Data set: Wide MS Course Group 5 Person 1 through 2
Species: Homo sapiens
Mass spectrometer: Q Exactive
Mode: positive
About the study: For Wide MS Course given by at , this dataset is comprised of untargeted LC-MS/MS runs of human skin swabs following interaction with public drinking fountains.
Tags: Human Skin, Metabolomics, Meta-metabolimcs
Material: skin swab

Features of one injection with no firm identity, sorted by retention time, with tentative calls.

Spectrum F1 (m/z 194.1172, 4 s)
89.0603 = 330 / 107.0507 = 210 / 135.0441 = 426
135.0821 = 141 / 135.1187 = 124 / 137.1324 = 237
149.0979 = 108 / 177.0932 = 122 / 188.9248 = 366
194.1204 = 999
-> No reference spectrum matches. No formula scored well. Neutral losses: C3H9N to 135.0441. Fragments with one fitting formula: 89.0603 C4H9O2+.

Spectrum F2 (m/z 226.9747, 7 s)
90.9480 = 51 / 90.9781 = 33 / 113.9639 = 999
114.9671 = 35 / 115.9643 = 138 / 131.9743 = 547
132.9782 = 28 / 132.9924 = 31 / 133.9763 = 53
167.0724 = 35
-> Reads as inorganic or metal-containing ion.

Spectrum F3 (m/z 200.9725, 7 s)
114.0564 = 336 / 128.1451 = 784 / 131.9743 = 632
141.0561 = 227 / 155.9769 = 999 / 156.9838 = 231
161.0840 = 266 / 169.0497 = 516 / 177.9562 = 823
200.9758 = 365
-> Reads as inorganic or metal-containing ion.

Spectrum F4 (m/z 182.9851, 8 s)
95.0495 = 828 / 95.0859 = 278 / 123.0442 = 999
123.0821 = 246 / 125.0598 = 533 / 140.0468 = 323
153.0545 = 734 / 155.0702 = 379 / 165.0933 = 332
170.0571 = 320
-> Likely iron adduct ion: FeC5H7N2O2+. This scan alone may not settle the call.

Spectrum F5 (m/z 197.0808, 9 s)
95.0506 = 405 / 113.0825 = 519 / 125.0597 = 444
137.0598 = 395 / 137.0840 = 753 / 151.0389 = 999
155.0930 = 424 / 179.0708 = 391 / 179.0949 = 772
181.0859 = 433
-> C10H13O4+; most likely C10H12O4 as [M+H]+. No structure assigned.

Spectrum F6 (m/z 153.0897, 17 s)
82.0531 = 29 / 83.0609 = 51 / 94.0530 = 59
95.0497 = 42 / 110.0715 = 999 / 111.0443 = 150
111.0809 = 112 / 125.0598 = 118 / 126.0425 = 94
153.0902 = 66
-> C9H13O2+; most likely C9H12O2 as [M+H]+. No structure assigned.

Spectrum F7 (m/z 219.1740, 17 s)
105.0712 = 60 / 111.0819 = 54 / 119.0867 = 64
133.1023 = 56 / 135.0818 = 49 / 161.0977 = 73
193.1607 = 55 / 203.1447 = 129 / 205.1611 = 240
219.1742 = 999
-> Ion formula probably C15H23O+.

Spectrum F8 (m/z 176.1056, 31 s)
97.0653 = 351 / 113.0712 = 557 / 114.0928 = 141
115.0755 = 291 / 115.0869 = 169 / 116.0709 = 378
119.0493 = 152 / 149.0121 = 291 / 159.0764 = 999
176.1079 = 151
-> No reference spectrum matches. No formula scored well. Fragments with one fitting formula: 115.0755 C6H11O2+, 97.0653 C6H9O+.

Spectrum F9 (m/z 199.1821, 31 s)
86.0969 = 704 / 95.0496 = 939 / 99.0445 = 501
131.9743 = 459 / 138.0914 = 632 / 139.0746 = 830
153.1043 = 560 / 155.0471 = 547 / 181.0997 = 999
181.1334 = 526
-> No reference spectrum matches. No formula scored well. Fragments with one fitting formula: 86.0969 C5H12N+.

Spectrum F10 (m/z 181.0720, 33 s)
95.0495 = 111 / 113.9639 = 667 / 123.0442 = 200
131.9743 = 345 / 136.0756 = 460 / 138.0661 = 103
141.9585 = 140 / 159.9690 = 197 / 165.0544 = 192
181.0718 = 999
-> Ion formula probably C7H9N4O2+.

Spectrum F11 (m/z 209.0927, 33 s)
86.0956 = 21 / 121.0398 = 78 [C6H5N2O+ loss of C4H8O2] / 143.9976 = 21
167.0700 = 40 / 191.0814 = 999 [C10H11N2O2+ loss of H2O] / 192.0851 = 131
209.0922 = 142 [C10H13N2O3+ precursor]
-> Ion formula probably C10H13N2O3+.

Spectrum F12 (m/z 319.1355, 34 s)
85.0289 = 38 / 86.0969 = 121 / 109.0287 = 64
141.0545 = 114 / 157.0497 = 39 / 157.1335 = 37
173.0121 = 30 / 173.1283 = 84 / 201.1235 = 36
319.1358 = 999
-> Likely magnesium adduct ion: MgC14H24O5Na+.

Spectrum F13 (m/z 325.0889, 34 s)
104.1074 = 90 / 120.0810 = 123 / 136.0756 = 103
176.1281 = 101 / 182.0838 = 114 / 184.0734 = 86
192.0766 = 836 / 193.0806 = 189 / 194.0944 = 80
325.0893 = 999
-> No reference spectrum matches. No formula scored well. Fragments with one fitting formula: 120.0810 C8H10N+, 104.1074 C5H14NO+.

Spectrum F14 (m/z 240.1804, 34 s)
89.0602 = 425 [C4H9O2+] / 90.0637 = 22 / 107.0706 = 48 [C4H11O3+ (*OCCOCCO)]
128.0320 = 26 / 133.0860 = 271 / 151.0965 = 49 [C6H15O4+ (*OCCOCCOCCO)]
177.1123 = 58 [C8H17O4+ loss of C2H9NO] / 195.1227 = 999 [C8H19O5+ loss of C2H7N] / 196.1255 = 102
240.1805 = 20 [C10H26NO5+ precursor]
-> Likely 3,6,9,12-Tetraoxatetradecan-1-ol, CCOCCOCCOCCOCCO (C10H22O5, [M+NH4]+). Likely class: Organooxygen compounds.
Possible structures for C10H22O5 [M+NH4]+ (probability): 3,6,9,12-Tetraoxatetradecan-1-ol, CCOCCOCCOCCOCCO 0.73; something else 0.27

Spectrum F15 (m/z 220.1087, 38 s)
82.0657 = 175 [C5H8N+] / 86.0969 = 532 / 90.0554 = 128 [C3H8NO2+]
94.0656 = 214 [C6H8N+] / 95.0608 = 692 [C5H7N2+] / 132.1019 = 733
173.1284 = 418 / 175.0865 = 429 [C10H11N2O+ loss of CH3NO] / 176.1182 = 999 [C10H14N3+ loss of CO2]
177.1217 = 148
-> C11H14N3O2+; most likely C11H13N3O2 as [M+H]+. No structure assigned.

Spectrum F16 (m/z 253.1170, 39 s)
97.0652 = 67 [C6H9O+] / 120.0809 = 58 [C8H10N+] / 121.0413 = 139
139.0502 = 167 [C6H7N2O2+] / 162.0912 = 32 [C10H12NO+ loss of C2H5NO3] / 165.0914 = 28 [C10H13O2+ loss of C2H4N2O2]
235.0735 = 65 / 235.1075 = 412 [C12H15N2O3+ loss of H2O] / 236.1106 = 61
253.1171 = 999 [C12H17N2O4+ precursor]
-> Ion formula probably C12H17N2O4+.

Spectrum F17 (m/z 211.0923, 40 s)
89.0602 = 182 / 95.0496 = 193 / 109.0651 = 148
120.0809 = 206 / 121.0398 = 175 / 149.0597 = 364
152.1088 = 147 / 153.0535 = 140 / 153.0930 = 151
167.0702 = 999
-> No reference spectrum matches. No formula scored well. Fragments with one fitting formula: 95.0496 C6H7O+.

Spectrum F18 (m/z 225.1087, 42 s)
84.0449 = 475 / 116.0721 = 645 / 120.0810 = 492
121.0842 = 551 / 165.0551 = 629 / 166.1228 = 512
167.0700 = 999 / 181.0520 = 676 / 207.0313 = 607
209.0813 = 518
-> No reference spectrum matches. No formula scored well.

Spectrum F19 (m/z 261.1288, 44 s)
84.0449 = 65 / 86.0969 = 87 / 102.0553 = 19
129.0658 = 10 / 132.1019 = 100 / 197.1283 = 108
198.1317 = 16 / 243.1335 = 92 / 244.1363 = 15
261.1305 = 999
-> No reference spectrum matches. No formula scored well. Fragments with one fitting formula: 102.0553 C4H8NO2+, 86.0969 C5H12N+, 84.0449 C4H6NO+.

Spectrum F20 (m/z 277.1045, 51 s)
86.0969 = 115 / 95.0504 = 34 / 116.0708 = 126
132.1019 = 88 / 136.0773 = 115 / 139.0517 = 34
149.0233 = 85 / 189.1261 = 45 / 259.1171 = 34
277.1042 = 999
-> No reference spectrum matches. No formula scored well. Fragments with one fitting formula: 116.0708 C5H10NO2+, 86.0969 C5H12N+.

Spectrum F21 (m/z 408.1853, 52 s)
120.0811 = 54 / 136.0757 = 51 / 167.0701 = 999 [C9H11O3+]
168.0735 = 115 / 181.0880 = 22 / 193.0860 = 52 [C11H13O3+]
211.0962 = 163 [C11H15O4+] / 229.1104 = 106 [C14H15NO2+•] / 230.1127 = 22
303.0859 = 40
-> [M+NH4]+ of C17H26O10; a weak lead is COc1cc(CC(O)CO)cc(OC)c1OC1OC(CO)C(O)C(O)C1O or something close to it.
Possible structures for C17H26O10 [M+NH4]+ (probability): COc1cc(CC(O)CO)cc(OC)c1OC1OC(CO)C(O)C(O)C1O 0.53; Todatriol glucoside, COc1cc(CC(O)COC2OC(CO)C(O)C(O)C2O)cc(O)c1OC 0.10; COc1cc(CC(O)COC2OC(CO)C(O)C(O)C2O)cc(OC)c1O 0.06; something else 0.31

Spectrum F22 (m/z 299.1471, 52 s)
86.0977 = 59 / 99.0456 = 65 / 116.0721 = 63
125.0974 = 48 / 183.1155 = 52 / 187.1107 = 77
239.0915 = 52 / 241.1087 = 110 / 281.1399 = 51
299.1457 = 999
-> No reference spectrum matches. No formula scored well.

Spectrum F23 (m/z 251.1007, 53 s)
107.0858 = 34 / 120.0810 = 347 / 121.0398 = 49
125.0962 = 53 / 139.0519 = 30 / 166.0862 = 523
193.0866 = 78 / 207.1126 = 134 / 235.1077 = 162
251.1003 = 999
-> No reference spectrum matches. No formula scored well. Fragments with one fitting formula: 125.0962 C8H13O+, 120.0810 C8H10N+.

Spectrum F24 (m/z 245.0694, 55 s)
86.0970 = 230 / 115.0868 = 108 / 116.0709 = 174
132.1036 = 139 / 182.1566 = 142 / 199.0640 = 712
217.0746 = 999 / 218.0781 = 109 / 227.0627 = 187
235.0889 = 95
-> Reads as metal adduct ion. This scan alone may not settle the call.

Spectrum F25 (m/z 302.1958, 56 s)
86.0969 = 460 [C5H12N+] / 102.0917 = 944 [C5H12NO+] / 123.0442 = 376 [C7H7O2+]
123.1170 = 259 [C9H15+] / 139.0408 = 199 / 147.0459 = 201
151.0388 = 999 [C8H7O3+] / 159.1127 = 223 / 165.0568 = 152
302.1955 = 671 [C15H28NO5+ precursor]
-> Tentatively CC1(C)CC(OC(=O)CCC(=O)O)CC(C)(C)N1CCO (C15H27NO5, [M+H]+). This scan alone may not settle the call.
Possible structures for C15H27NO5 [M+H]+ (probability): CC1(C)CC(OC(=O)CCC(=O)O)CC(C)(C)N1CCO 0.66; something else 0.34

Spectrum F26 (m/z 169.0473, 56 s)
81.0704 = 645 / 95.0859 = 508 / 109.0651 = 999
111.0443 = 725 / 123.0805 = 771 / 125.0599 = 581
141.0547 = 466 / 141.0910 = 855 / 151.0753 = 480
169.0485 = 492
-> Ion formula probably C6H10NaO4+. This spectrum alone may not be enough to confirm it. Much of the strong signal is not assigned to this ion.

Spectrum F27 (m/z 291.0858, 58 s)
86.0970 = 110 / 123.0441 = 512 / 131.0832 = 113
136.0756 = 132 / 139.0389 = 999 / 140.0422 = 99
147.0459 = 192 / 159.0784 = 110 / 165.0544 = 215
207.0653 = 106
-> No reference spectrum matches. No formula scored well. Fragments with one fitting formula: 123.0441 C7H7O2+, 86.0970 C5H12N+.

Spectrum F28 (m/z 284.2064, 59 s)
89.0602 = 552 [C4H9O2+] / 90.0635 = 28 / 133.0860 = 494 [C6H13O3+]
134.0893 = 45 / 151.0963 = 48 [C6H15O4+] / 177.1120 = 90
195.1226 = 37 / 239.1487 = 999 [C10H23O6+ loss of C2H7N] / 240.1521 = 136
284.2071 = 26 [C12H30NO6+ precursor]
-> Tentatively 3,6,9,12,15-Pentaoxaheptadecan-1-ol, CCOCCOCCOCCOCCOCCO (C12H26O6, [M+NH4]+). Likely class: Organooxygen compounds.
Possible structures for C12H26O6 [M+NH4]+ (probability): 3,6,9,12,15-Pentaoxaheptadecan-1-ol, CCOCCOCCOCCOCCOCCO 0.55; something else 0.45

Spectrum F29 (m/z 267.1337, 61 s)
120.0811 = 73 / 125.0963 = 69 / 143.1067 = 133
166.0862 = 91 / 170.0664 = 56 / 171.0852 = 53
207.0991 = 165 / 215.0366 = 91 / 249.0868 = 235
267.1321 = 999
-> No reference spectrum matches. No formula scored well. Fragments with one fitting formula: 143.1067 C8H15O2+, 125.0963 C8H13O+, 120.0811 C8H10N+.

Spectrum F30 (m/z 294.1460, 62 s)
84.0449 = 344 [C4H6NO+] / 86.0970 = 999 [C5H12N+] / 120.0809 = 739 [C8H10N+]
166.0862 = 573 [C9H12NO2+] / 171.0853 = 752 / 180.0906 = 537
183.0991 = 689 / 231.1126 = 301 [C13H15N2O2+ loss of CH5NO2] / 235.1054 = 842
277.1228 = 558
-> [M+H]+ of C14H19N3O4; a weak lead is Gln-Phe, NC(=O)CCC(N)C(=O)NC(Cc1ccccc1)C(=O)O or something close to it. Likely class: Carboxylic acids and derivatives.
Possible structures for C14H19N3O4 [M+H]+ (probability): Gln-Phe, NC(=O)CCC(N)C(=O)NC(Cc1ccccc1)C(=O)O 0.38; something else 0.62
